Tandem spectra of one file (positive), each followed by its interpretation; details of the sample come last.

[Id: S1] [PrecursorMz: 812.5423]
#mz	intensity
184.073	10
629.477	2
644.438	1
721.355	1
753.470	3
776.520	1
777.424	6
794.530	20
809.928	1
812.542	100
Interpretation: Probably PC 36:5;O2, C44H78NO10P, as [M+H]+. (p = 0.74). Observed at 3.4 min.
Peaks:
  184.073 C5H15NO4P+
  753.470 C41H70O10P+ (C3H9N lost)
  776.520 C44H75NO8P+ (2 H2O lost)
  794.530 C44H77NO9P+ (H2O lost)
  812.542 C44H79NO10P+ precursor

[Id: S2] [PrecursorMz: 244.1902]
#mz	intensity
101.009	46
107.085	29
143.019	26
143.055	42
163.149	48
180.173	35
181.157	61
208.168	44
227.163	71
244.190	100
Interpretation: Ion formula C13H26NO3+; adduct and structure open. A better scan would help confirm this. Observed at 3.4 min.

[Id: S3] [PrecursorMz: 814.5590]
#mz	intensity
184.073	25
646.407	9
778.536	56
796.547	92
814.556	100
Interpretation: Tentative composition C44H81NO10P+. Class: Glycerophospholipids. (p = 0.83). Observed at 3.3 min.
Peaks:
  184.073 C5H15NO4P+
  646.407 C33H61NO9P+ (C11H20O lost)
  778.536 C44H77NO8P+ (2 H2O lost)
  796.547 C44H79NO9P+ (H2O lost)
  814.556 C44H81NO10P+ precursor

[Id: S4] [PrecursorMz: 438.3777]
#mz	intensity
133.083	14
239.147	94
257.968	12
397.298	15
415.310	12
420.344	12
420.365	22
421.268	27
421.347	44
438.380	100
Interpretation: Ion formula C23H52NO6+; adduct and structure open. A better scan would help confirm this. Observed at 3.4 min.

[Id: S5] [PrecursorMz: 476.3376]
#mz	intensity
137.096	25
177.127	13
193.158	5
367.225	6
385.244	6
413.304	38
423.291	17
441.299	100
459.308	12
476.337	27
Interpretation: Ion C28H46NO5+, likely [M+NH4]+ of C28H42O5; structure open. (p = 0.82). Observed at 3.2 min.
Peaks:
  137.096 C9H13O+
  177.127 C12H17O+
  193.158 C13H21O+
  413.304 C27H41O3+ (CH5NO2 lost)
  423.291 C28H39O3+ (2 H2O + NH3 lost)
  441.299 C28H41O4+ (H2O + NH3 lost)
  459.308 C28H43O5+ (NH3 lost)
  476.337 C28H46NO5+ precursor

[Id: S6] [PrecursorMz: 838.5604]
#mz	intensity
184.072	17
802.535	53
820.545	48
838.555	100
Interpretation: A weak lead: PC 38:6;O2, C46H80NO10P, [M+H]+. (p = 0.51). Observed at 3.3 min.
Peaks:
  184.072 C5H15NO4P+
  802.535 C46H77NO8P+ (2 H2O lost)
  820.545 C46H79NO9P+ (H2O lost)
  838.555 C46H81NO10P+ precursor

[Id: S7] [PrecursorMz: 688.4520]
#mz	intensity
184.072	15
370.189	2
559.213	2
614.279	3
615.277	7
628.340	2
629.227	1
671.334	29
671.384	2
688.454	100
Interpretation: Tentative composition C36H67NO9P+. A better scan would help confirm this. Observed at 3.0 min.

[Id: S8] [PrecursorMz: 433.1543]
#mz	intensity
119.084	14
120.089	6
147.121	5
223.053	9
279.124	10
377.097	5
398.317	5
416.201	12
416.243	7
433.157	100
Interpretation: Tentative composition C33H21O+. May be an in-source fragment. Observed at 3.1 min.

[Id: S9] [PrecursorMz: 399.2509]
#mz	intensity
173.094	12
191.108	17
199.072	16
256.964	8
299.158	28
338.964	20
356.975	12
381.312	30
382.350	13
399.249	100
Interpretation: Ion formula C18H40O7P+; adduct and structure open. Observed at 3.1 min.

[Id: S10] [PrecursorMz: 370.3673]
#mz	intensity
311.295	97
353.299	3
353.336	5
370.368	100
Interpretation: Ion formula C23H48NO2+; adduct and structure open. A better scan would help confirm this. (p = 0.98). Observed at 3.3 min.
Peaks:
  311.295 C20H39O2+ (C3H9N lost)
  370.368 C23H48NO2+ precursor

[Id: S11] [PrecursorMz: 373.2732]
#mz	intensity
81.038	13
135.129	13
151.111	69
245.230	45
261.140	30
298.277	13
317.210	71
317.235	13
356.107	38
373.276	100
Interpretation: Tentative composition C24H37O3+. Observed at 3.4 min.

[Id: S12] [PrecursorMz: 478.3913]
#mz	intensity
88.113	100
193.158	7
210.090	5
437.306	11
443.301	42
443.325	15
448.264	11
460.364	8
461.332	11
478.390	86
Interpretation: Tentative composition C29H52NO4+. A better scan would help confirm this. (p = 0.89). Observed at 3.3 min.
Peaks:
  88.113 C5H14N+
  193.158 C13H21O+
  478.390 C29H52NO4+ precursor

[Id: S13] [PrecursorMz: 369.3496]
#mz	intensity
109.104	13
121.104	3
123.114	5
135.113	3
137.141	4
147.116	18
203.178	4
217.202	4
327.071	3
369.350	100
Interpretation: Tentative composition C27H45+. Observed at 3.0 min.

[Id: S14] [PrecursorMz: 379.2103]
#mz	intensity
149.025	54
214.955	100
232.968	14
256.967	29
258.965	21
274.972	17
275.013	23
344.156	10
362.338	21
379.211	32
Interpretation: Tentative composition C21H31O6+. A better scan would help confirm this. Much of the strong signal is not assigned to this ion. Observed at 3.4 min.

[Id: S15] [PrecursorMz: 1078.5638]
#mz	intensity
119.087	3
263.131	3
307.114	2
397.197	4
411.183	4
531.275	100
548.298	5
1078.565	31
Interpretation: Tentative composition C66H80NO12+. Another ion of the same compound would help confirm this. Much of the strong signal is not assigned to this ion. Observed at 3.1 min.

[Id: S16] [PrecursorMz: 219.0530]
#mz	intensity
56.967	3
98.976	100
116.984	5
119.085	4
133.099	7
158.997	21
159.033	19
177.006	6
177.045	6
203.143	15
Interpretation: Likely metal adduct ion. (p = 0.60). Observed at 3.3 min.

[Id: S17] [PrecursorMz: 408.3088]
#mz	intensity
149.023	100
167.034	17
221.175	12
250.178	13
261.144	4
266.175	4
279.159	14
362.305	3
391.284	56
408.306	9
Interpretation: Ion C24H42NO4+, likely [M+NH4]+ of C24H38O4; structure open. Class: Benzene and substituted derivatives. (p = 0.87). Observed at 3.4 min.
Structure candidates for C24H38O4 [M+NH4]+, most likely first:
  30% Bis(2-ethylhexyl) terephthalate, CCCCC(CC)COC(=O)c1ccc(C(=O)OCC(CC)CCCC)cc1
  9% bis(2-ethylhexyl) benzene-1,3-dicarboxylate, CCCCC(CC)COC(=O)c1cccc(C(=O)OCC(CC)CCCC)c1
  6% dioctyl benzene-1,4-dicarboxylate, CCCCCCCCOC(=O)c1ccc(C(=O)OCCCCCCCC)cc1
  4% bis(6-methylheptyl) benzene-1,3-dicarboxylate, CC(C)CCCCCOC(=O)c1cccc(C(=O)OCCCCCC(C)C)c1
  4% dioctyl benzene-1,3-dicarboxylate, CCCCCCCCOC(=O)c1cccc(C(=O)OCCCCCCCC)c1
  47% something else
Peaks:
  149.023 C8H5O3+
  167.034 C8H7O4+
  221.175 C11H25O4+ (C13H17N lost)
  279.159 C16H23O4+ (C8H19N lost)
  391.284 C24H39O4+ (NH3 lost)

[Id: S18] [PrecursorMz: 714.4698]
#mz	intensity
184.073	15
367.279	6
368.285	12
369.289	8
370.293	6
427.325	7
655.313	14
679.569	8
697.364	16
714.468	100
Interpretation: Tentative composition C38H69NO9P+. Observed at 3.3 min.

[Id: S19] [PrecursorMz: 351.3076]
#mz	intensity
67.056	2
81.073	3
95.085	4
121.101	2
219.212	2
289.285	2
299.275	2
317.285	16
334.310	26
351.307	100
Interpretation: Fragments with one fitting formula: 121.101 C9H13+, 95.085 C7H11+. Observed at 3.4 min.

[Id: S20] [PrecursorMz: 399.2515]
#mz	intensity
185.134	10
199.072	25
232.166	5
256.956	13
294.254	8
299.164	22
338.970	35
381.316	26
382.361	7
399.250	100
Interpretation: Tentatively Tri(butoxyethyl)phosphate, CCCCOCCOP(=O)(OCCOCCCC)OCCOCCCC (C18H39O7P, [M+H]+). Observed at 3.4 min.

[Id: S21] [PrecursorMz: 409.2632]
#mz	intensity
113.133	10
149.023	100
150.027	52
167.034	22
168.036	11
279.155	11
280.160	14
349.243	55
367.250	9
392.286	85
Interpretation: Precursor loses C2H4O2 to 349.243. Fragments with one fitting formula: 113.133 C8H17+. Observed at 3.4 min.

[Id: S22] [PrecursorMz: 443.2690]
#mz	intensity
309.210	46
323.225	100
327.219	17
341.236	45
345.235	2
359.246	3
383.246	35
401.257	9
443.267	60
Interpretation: Candidate ion formulas, none certain: C29H35N2O2+, score 0.46. Observed at 3.2 min.

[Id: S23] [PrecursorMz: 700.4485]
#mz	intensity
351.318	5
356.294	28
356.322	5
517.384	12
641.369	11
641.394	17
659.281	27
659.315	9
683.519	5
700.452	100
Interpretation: Tentative composition C35H68NNaO9P+. Another ion of the same compound would help confirm this. Observed at 3.2 min.

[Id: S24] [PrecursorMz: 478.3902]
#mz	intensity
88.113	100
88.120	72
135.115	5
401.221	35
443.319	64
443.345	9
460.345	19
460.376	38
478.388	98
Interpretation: Ion formula C29H52NO4+; adduct and structure open. A better scan would help confirm this. Observed at 3.0 min.

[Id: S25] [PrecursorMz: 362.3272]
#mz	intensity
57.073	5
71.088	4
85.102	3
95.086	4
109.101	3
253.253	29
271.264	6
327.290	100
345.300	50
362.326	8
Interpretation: Probably MG 17:0, C20H40O4, as [M+NH4]+. (p = 0.83). Observed at 3.2 min.
Peaks:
  95.086 C7H11+
  253.253 C17H33O+ (C3H11NO3 lost)
  271.264 C17H35O2+ (C3H9NO2 lost)
  327.290 C20H39O3+ (H2O + NH3 lost)
  345.300 C20H41O4+ (NH3 lost)
  362.326 C20H44NO4+ precursor

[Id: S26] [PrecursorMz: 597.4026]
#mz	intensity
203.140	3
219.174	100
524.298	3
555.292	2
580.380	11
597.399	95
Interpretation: Candidate ion formulas, none certain: C39H53N2O3+, score 0.14. Precursor loses NH3 to 580.380. Observed at 3.4 min.

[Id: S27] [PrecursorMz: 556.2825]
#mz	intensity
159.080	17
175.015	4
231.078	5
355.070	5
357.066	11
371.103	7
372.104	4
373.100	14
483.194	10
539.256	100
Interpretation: Candidate ion formulas, none certain: C30H42N3O5S+, score 0.17. Precursor loses NH3 to 539.256. Observed at 3.0 min.

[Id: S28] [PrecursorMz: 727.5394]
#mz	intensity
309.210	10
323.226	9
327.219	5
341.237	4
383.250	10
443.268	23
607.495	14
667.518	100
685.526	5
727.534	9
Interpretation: Candidate ion formulas, none certain: C38H81O8P2+, score 0.20; C40H76N2O7P+, score 0.10. Precursor loses C2H4O2 to 667.518. Observed at 3.2 min.

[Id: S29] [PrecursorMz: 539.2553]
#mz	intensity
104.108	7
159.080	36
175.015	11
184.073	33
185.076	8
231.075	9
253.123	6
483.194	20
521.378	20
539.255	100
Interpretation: Precursor loses C4H8 to 483.194. Fragments with one fitting formula: 104.108 C5H14NO+. Possible markers: 104.108 (choline). Observed at 3.0 min.

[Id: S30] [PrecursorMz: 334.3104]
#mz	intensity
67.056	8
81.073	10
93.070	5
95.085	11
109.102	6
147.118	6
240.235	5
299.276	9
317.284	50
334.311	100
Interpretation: Ion formula C22H40NO+; adduct and structure open. A better scan would help confirm this. (p = 0.94). Observed at 3.3 min.
Peaks:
  93.070 C7H9+
  95.085 C7H11+
  109.102 C8H13+
  147.118 C11H15+ (C11H25NO lost)
  317.284 C22H37O+ (NH3 lost)
  334.311 C22H40NO+ precursor

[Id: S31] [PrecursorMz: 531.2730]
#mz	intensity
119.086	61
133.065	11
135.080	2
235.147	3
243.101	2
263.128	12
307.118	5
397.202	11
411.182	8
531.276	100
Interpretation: Tentative composition C33H39O6+. Another ion of the same compound would help confirm this. (p = 0.77). Observed at 3.1 min.
Peaks:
  119.086 C9H11+
  133.065 C9H9O+
  235.147 C18H19+
  263.128 C15H19O4+
  307.118 C16H19O6+
  397.202 C24H29O5+ (C9H10O lost)
  411.182 C24H27O6+ (C9H12 lost)
  531.276 C33H39O6+ precursor

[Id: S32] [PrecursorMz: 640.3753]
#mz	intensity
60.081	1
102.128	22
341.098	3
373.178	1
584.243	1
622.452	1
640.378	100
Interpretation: Fragments with one fitting formula: 102.128 C6H16N+, 60.081 C3H10N+. Observed at 3.0 min.

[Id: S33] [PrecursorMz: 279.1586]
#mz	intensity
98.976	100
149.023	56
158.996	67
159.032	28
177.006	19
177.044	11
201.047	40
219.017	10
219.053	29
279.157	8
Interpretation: Likely calcium adduct ion: CaC10H27N2O4+. (p = 0.73). Observed at 3.4 min.

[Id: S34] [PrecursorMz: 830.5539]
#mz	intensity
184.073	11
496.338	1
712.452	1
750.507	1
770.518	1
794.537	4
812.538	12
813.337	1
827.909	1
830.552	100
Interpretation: Tentative composition C44H81NO11P+. Another ion of the same compound would help confirm this. (p = 0.65). Observed at 3.2 min.
Peaks:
  184.073 C5H15NO4P+
  496.338 C24H51NO7P+
  712.452 C38H67NO9P+ (C6H14O2 lost)
  750.507 C42H73NO8P+ (C2H8O3 lost)
  794.537 C44H77NO9P+ (2 H2O lost)
  830.552 C44H81NO11P+ precursor

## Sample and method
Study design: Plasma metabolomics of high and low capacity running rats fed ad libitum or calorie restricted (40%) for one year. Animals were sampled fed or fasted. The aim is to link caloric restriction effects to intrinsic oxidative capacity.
This injection: run type: pooled QC; method: reversed phase LC-QTOF
Data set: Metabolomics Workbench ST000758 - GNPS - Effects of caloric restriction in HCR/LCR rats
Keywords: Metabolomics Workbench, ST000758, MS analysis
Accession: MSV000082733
